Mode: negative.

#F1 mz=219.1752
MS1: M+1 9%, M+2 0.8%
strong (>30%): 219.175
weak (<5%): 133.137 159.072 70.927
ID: Ion formula probably C15H23O-. Elutes at 821 s.

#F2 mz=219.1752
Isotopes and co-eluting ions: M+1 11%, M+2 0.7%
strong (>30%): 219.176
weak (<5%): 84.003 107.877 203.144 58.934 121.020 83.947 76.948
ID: Ion formula probably C15H23O-. Elutes at 1126 s.

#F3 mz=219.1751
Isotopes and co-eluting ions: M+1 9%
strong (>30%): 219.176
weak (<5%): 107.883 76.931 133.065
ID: Ion formula probably C15H23O-. Elutes at 1218 s.

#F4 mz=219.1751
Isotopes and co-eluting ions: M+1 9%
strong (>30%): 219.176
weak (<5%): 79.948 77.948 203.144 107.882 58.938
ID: Ion formula probably C15H23O-. Elutes at 1380 s.

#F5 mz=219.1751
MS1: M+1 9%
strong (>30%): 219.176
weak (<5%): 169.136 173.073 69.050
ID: Ion formula probably C15H23O-. Elutes at 1475 s.

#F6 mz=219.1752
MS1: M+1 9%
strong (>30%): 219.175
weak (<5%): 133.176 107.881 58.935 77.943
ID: Ion formula probably C15H23O-. Elutes at 1636 s.

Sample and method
Organism: Homo sapiens
Instrument: Thermo Q Exactive HF hybrid Orbitrap
Preparation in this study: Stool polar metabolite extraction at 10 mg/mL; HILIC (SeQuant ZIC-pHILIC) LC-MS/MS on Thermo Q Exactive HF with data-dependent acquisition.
Material: feces
Clinical group: not peanut allergic (tolerant)
Run details: allergic infant: Tolerant 8 yrs; chromatography: HILIC; SeQuant ZIC-pHILIC (150 x 2.1 mm,5um)
Study: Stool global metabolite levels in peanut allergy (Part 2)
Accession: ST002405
